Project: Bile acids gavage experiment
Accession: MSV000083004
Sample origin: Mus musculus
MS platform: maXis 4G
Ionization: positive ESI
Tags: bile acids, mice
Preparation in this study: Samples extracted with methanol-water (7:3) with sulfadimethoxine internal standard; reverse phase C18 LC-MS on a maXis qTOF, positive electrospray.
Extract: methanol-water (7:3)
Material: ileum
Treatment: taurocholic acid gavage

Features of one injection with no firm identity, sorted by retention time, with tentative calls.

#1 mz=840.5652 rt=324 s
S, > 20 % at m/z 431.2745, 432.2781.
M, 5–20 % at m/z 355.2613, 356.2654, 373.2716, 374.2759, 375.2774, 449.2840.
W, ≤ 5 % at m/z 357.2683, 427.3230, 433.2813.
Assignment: Composition C48H80NaO10+; not identified further. What was isolated is the M+1 isotope of that ion. (p = 0.91)

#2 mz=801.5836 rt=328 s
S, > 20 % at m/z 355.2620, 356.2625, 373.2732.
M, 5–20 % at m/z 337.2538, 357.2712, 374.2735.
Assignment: Best ion formula, uncertain: C48H81O9+. This scan alone may not settle the call.

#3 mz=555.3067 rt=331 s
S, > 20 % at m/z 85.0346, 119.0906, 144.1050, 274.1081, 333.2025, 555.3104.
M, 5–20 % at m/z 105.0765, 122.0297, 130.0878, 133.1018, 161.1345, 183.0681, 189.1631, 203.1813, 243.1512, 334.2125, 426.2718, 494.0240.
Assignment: Best ion formula, uncertain: C26H48N2NaO7S+. Another ion of the same compound would help confirm this. (p = 0.64).
Peaks: 555.3104 C26H48N2NaO7S+ (precursor); 333.2025 C15H29N2O6+; 274.1081 C15H16NO4+; 183.0681 C12H9NO+•; 133.1018 C10H13+

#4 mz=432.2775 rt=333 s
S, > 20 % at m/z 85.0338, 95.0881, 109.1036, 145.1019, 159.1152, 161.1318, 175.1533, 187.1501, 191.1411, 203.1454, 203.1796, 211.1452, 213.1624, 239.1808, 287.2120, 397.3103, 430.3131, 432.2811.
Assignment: Low-mass fragments fit 145.1019 C11H13+.

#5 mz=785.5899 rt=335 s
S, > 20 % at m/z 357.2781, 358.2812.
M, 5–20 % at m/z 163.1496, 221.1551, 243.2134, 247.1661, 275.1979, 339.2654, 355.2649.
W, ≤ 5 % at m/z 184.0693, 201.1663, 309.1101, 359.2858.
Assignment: Best ion formula, uncertain: C48H81O8+.

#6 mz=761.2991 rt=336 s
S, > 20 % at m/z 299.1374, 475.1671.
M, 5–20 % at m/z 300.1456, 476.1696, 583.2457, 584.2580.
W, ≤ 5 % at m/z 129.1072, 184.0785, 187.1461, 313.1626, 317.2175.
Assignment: Tentatively Bilirubin glucuronide, C=CC1=C(C)C(=Cc2[nH]c(Cc3[nH]c(C=C4NC(=O)C(C)=C4C=C)c(C)c3CCC(=O)O)c(CCC(=O)OC3OC(C(=O)O)C(O)C(O)C3O)c2C)NC1=O or a related isomer (C39H44N4O12, [M+H]+). Likely class: Tetrapyrroles and derivatives. (p = 0.52).
Peaks: 584.2580 C37H34N3O4+; 583.2457 C34H35N2O7+; 313.1626 C11H25N2O8+; 300.1456 C14H22NO6+
Candidates for C39H44N4O12 [M+H]+, with the chance of each: Bilirubin glucuronide, C=CC1=C(C)C(=Cc2[nH]c(Cc3[nH]c(C=C4NC(=O)C(C)=C4C=C)c(C)c3CCC(=O)O)c(CCC(=O)OC3OC(C(=O)O)C(O)C(O)C3O)c2C)NC1=O: 0.23; mono(glucosyluronic acid)bilirubin, C=CC1=C(C)C(=Cc2[nH]c(Cc3[nH]c(C=C4NC(=O)C(C)=C4C=C)c(C)c3CCC(=O)OC3OC(C(=O)O)C(O)C(O)C3O)c(CCC(=O)O)c2C)NC1=O: 0.21; C=CC1=C(C)C(=Cc2[nH]c(Cc3[nH]c(C=C4NC(=O)C(C)=C4C=C)c(C)c3CCC(=O)O)c(CCC(=O)OC3C(O)C(O)OC(C(=O)O)C3O)c2C)NC1=O: 0.03; C=CC1=C(C)C(=Cc2[nH]c(Cc3[nH]c(C=C4NC(=O)C(C)=C4C=C)c(C)c3CCC(=O)O)c(CCC(=O)OC3C(O)OC(C(=O)O)C(O)C3O)c2C)NC1=O: 0.03; not listed: 0.50

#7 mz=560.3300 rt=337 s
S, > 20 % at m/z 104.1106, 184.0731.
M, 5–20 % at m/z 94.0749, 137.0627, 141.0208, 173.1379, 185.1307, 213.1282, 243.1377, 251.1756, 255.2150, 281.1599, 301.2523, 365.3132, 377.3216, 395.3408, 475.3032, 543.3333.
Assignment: Unknown.

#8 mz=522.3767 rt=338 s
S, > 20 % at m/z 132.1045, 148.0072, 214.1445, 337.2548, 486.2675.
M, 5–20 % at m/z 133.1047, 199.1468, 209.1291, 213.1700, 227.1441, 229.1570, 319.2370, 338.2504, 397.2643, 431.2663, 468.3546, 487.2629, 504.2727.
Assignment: Composition C30H52NO6+; not identified further. Much of the strong signal is not assigned to this ion.

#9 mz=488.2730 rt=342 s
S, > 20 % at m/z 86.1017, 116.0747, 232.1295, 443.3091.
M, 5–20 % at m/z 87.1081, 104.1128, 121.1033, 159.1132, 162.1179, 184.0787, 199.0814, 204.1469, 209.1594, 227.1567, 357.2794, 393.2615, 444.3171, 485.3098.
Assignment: Best ion formula, uncertain: C26H38N3O6+. This scan alone may not settle the call. Much of the strong signal is not assigned to this ion.

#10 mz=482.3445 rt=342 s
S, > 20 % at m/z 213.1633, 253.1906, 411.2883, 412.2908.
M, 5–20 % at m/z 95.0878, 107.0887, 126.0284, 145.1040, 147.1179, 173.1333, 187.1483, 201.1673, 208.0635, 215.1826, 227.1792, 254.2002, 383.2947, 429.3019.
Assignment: Best ion formula, uncertain: C27H48NO6+. This spectrum alone may not be enough to confirm it. Much of the strong signal is not assigned to this ion.

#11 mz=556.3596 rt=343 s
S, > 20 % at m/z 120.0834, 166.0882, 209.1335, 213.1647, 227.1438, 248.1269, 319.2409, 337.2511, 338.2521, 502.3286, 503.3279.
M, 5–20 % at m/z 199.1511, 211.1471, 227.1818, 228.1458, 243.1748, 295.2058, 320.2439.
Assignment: Best ion formula, uncertain: C33H50NO6+. Another ion of the same compound would help confirm this.

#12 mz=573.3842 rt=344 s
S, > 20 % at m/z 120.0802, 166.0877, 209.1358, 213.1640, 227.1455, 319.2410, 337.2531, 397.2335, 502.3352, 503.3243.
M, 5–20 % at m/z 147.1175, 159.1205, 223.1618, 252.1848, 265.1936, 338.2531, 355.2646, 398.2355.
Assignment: Likely Phe-CA, CC(CCC(=O)NC(Cc1ccccc1)C(=O)O)C1CCC2C3C(O)CC4CC(O)CCC4(C)C3CC(O)C12C or a close isomer (C33H49NO6, [M+NH4]+). Likely class: Steroids and steroid derivatives. (p = 0.76).
Peaks: 503.3243 C29H45NO6+•; 502.3352 C33H44NO3+ (H9NO3 lost); 397.2335 C20H33N2O6+; 355.2646 C24H35O2+; 337.2531 C24H33O+; 252.1848 C14H24N2O2+•; 213.1640 C16H21+; 166.0877 C9H12NO2+; 147.1175 C11H15+
Candidates for C33H49NO6 [M+NH4]+, with the chance of each: Phe-CA, CC(CCC(=O)NC(Cc1ccccc1)C(=O)O)C1CCC2C3C(O)CC4CC(O)CCC4(C)C3CC(O)C12C: 0.47; COC(=O)C(NC(=O)CCC(C)C1CCC2C3C(O)CC4CC(O)CCC4(C)C3CC(O)C12C)c1ccccc1: 0.09; CCOC(=O)c1cccc(NC(=O)CCC(C)C2CCC3C4C(O)CC5CC(O)CCC5(C)C4CC(O)C23C)c1: 0.04; CCOC(=O)c1ccc(NC(=O)CCC(C)C2CCC3C4C(O)CC5CC(O)CCC5(C)C4CC(O)C23C)cc1: 0.04; not listed: 0.36

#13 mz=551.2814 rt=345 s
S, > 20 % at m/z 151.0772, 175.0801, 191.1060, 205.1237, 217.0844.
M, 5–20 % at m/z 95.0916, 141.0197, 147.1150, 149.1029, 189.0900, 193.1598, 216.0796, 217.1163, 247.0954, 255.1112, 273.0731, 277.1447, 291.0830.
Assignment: Best ion formula, uncertain: C29H43O10+. Another ion of the same compound would help confirm this.

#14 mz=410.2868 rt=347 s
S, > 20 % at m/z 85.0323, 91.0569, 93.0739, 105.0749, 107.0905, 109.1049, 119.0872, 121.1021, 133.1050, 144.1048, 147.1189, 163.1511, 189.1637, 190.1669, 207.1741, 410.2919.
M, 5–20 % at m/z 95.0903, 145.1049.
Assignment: Low-mass fragments fit 121.1021 C9H13+.

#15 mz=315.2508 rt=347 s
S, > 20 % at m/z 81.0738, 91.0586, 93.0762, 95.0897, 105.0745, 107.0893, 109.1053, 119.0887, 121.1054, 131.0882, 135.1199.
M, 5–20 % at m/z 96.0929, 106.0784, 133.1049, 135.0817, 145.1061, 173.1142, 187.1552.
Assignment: Ion C18H35O4+, likely [M+H]+ of C18H34O4; structure open. Much of the strong signal is not assigned to this ion.

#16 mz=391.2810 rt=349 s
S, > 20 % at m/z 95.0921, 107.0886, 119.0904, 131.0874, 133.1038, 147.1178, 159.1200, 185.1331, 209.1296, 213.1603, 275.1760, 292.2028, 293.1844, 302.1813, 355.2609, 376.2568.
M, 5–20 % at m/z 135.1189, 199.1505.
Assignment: Composition C24H39O4+; not identified further. Much of the strong signal is not assigned to this ion.

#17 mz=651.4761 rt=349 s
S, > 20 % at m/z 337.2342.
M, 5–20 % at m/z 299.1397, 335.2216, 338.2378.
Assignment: Composition C36H68NaO8+; not identified further. Another ion of the same compound would help confirm this.

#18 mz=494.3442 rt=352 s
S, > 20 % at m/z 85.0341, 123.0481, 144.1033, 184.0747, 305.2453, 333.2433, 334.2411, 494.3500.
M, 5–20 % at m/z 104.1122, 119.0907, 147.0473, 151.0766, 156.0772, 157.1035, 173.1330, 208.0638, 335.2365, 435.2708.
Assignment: Low-mass fragments fit 173.1330 C13H17+, 156.0772 C6H10N3O2+, 151.0766 C9H11O2+.

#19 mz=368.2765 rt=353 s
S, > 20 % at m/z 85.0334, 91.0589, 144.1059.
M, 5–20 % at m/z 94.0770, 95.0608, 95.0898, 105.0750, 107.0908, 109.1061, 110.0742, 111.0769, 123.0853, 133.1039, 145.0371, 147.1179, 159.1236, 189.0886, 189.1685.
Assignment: Composition C21H38NO4+; not identified further. Much of the strong signal is not assigned to this ion.

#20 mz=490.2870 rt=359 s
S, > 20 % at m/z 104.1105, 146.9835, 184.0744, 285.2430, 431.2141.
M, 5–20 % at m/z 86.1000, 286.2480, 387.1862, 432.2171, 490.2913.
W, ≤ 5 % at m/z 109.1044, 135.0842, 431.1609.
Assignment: Composition C22H46NNaO7P+; not identified further. This scan alone may not settle the call.

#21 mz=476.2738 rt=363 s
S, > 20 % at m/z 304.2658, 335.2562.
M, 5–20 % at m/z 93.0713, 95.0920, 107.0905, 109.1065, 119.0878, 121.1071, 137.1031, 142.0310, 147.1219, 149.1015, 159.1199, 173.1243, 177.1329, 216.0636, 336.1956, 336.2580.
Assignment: Composition C23H43NO7P+; not identified further.

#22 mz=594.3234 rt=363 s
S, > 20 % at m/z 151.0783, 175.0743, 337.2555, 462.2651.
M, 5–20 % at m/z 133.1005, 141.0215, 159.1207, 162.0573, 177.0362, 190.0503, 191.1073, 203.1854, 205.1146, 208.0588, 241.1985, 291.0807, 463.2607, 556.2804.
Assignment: Best ion formula, uncertain: C31H48NO10+.

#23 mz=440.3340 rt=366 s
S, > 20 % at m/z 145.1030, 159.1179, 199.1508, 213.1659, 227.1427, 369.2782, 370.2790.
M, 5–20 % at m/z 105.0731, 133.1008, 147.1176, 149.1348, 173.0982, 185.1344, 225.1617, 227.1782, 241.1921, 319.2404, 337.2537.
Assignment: Composition C25H46NO5+; not identified further. This scan alone may not settle the call.

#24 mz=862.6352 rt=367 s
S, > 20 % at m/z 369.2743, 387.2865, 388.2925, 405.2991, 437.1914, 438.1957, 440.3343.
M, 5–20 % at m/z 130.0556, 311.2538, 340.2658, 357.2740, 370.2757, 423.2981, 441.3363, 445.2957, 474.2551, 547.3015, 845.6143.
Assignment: Best ion formula, uncertain: C50H88NO10+. Another ion of the same compound would help confirm this.

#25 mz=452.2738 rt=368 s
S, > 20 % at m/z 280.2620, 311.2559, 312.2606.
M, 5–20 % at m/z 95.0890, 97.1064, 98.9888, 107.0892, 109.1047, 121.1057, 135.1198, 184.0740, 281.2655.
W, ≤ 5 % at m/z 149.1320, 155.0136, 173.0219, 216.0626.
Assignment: Composition C21H43NO7P+; not identified further. This scan alone may not settle the call.
